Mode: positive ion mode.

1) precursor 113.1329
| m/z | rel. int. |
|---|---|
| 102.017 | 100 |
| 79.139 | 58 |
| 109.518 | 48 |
Tentative composition C8H17+. Possibly formed in the source. Much of the strong signal is not assigned to this ion. Elutes at 291 s.

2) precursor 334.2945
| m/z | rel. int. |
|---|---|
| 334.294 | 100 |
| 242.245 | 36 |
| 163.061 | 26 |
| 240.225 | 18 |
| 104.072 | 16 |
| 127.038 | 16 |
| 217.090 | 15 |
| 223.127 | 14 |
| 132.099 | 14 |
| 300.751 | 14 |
Tentative composition C18H40NO4+. Much of the strong signal is not assigned to this ion. Elutes at 303 s.

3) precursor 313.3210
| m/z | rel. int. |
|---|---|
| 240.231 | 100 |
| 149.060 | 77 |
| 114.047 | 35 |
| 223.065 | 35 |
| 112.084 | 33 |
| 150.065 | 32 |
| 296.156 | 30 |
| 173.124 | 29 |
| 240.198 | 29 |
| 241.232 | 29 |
Tentative composition C19H41N2O+. Much of the strong signal is not assigned to this ion. Elutes at 303 s.

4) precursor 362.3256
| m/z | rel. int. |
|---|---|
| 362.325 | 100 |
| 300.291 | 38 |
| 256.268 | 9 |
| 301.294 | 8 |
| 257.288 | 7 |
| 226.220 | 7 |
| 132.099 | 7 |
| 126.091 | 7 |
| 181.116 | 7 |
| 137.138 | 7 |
Tentative composition C20H44NO4+. Elutes at 304 s.

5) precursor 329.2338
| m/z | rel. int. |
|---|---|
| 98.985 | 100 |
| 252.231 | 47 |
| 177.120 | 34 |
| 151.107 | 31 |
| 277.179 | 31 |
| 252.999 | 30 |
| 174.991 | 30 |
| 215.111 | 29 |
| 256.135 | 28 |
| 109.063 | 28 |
Tentative composition C18H33O5+. This spectrum alone may not be enough to confirm it. Much of the strong signal is not assigned to this ion. Elutes at 305 s.

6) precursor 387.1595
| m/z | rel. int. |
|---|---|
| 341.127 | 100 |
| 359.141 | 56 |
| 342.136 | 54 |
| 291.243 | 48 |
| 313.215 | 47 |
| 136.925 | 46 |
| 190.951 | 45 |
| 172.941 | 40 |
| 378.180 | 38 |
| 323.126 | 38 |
Unknown. Elutes at 312 s.

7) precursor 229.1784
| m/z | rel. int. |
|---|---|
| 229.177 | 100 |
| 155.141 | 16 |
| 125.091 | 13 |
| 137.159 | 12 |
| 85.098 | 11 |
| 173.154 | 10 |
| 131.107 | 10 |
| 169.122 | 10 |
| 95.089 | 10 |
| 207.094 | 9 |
Ion formula C13H25O3+; adduct and structure open. Elutes at 313 s.

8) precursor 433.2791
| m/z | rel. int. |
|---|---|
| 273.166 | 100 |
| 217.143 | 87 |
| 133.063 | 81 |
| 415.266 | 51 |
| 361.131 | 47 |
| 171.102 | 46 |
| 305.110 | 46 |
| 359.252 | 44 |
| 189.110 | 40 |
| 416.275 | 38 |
The ion at 217.143 would be the monomer if this is a proton-bound dimer. Precursor loses H2O to 415.266. Candidate ion formulas, none certain: C23H37N4O4+ 0.10. Elutes at 313 s.

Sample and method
Organism: Homo sapiens
Acquired on: maXis
Preparation in this study: Moist swabs (50% ethanol) extracted in ethanol-water 1:1; reverse phase C18 LC, positive electrospray on a maXis Impact HD QTOF; amitriptyline as internal standard.
Study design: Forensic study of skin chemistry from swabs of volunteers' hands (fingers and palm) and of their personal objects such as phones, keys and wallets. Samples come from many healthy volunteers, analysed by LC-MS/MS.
Sample: material: skin swab, middle finger; extract: ethanol-water (1:1); method: C18 reverse phase, ESI positive, maXis Impact HD; clinical group: healthy
Study: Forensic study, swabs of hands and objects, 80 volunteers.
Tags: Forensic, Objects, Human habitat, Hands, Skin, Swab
